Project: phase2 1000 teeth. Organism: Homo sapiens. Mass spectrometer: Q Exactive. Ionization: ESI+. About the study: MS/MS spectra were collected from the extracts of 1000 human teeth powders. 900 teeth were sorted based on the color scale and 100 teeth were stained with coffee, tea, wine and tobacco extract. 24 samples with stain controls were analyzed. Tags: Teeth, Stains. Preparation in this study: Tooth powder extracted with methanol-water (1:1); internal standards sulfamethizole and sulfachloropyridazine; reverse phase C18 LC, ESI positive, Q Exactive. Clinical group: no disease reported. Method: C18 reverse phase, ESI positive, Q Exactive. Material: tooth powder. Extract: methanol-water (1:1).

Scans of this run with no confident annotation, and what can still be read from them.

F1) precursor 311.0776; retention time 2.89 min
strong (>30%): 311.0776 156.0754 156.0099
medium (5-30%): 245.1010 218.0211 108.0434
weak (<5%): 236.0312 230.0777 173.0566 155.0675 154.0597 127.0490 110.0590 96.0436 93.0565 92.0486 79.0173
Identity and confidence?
Likely Sulfadimethoxine, COc1cc(NS(=O)(=O)c2ccc(N)cc2)nc(OC)n1 (C12H14N4O4S, [M+H]+). Estimated probability 0.79.
Candidates for C12H14N4O4S [M+H]+, with the chance of each: 79% Sulfadimethoxine, COc1cc(NS(=O)(=O)c2ccc(N)cc2)nc(OC)n1; 9% sulphamoprine, COc1cc(OC)nc(NS(=O)(=O)c2ccc(N)cc2)n1; 5% Sulfadoxine, COc1ncnc(NS(=O)(=O)c2ccc(N)cc2)c1OC; 7% not listed

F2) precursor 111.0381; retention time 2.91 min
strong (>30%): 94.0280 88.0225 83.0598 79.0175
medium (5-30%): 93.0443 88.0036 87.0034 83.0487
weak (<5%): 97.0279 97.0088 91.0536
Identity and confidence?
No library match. No confident formula.

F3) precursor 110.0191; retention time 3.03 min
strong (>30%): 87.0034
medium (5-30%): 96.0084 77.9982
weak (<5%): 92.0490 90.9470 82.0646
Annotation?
Reads as magnesium adduct ion (MgC2H4N3O+). Estimated probability 0.92.

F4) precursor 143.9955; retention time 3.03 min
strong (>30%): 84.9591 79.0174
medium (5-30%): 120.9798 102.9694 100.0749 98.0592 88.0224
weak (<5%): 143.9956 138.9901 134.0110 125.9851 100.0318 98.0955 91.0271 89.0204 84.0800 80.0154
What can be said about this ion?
Reads as calcium adduct ion (CaC3H6NO3+). Estimated probability 0.58.

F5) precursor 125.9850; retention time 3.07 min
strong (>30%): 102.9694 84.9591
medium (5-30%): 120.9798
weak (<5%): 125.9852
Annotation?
Reads as calcium adduct ion (CaC3H4NO2+). Estimated probability 0.65.

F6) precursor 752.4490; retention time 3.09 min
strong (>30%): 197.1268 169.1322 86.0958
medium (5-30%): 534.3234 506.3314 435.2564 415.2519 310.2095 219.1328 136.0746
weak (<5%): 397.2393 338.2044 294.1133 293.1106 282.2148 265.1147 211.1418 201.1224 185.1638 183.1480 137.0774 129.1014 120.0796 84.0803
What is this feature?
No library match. No confident formula. Small ions: 169.1322 C9H17N2O+, 136.0746 C8H10NO+, 86.0958 C5H12N+.

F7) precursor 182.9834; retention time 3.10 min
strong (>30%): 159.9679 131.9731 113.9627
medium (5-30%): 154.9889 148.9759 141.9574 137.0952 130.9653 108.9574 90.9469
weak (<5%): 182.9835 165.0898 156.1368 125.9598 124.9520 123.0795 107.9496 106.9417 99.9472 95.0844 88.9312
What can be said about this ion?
Likely inorganic or metal-containing ion. Estimated probability 0.80.

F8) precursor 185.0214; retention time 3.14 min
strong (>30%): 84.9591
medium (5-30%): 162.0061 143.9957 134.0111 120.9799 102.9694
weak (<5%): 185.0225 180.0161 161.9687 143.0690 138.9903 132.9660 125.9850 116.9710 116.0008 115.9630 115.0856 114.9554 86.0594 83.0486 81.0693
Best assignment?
Reads as calcium adduct ion (CaC5H9N2O3+). Estimated probability 0.93.

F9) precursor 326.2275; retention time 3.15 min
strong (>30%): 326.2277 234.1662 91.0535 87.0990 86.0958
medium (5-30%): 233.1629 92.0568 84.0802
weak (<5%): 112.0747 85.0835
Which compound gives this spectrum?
Likely Denatonium, CC[N+](CC)(CC(=O)Nc1c(C)cccc1C)Cc1ccccc1 (C21H29N2O, [M]+). The selected precursor is its M+1 isotope peak. Estimated probability 0.72.

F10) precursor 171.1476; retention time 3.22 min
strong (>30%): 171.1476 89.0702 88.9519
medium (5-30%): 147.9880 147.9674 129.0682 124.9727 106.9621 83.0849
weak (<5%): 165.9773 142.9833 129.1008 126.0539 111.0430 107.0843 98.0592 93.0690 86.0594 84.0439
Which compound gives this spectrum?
Ion C9H19N2O+, likely [M+H]+ of C9H18N2O; structure open.

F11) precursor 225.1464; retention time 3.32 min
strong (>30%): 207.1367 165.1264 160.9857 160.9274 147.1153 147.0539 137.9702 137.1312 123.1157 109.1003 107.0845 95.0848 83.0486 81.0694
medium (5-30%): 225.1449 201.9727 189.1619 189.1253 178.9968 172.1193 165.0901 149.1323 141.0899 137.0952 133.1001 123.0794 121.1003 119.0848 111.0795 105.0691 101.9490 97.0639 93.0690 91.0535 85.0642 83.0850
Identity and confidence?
The ion is C13H21O3+. Estimated probability 1.00.

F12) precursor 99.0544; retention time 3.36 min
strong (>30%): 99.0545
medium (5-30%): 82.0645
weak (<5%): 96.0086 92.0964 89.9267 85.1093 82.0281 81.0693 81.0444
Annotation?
Ion C4H7N2O+, likely [M+H]+ of C4H6N2O; structure open.

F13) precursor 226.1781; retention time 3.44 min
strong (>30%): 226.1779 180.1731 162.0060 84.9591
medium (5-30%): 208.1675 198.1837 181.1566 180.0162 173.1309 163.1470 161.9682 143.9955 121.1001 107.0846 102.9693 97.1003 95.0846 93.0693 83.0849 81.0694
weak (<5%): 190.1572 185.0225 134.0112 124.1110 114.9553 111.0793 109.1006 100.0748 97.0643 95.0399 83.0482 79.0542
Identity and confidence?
Tentative composition C13H24NO2+. Estimated probability 0.80.

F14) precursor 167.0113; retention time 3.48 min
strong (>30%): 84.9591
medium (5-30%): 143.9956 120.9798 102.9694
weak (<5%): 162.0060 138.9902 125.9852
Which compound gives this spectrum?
Likely inorganic or metal-containing ion. Estimated probability 0.80.

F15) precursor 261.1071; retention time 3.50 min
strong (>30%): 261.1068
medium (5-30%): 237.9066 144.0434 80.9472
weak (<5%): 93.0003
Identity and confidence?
Tentative composition C13H18NaO4+. A better scan would help confirm this.

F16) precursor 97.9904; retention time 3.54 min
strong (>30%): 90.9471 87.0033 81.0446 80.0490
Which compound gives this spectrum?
Reads as magnesium adduct ion (MgC2H4NS+). A better scan would help confirm this. Estimated probability 0.89.
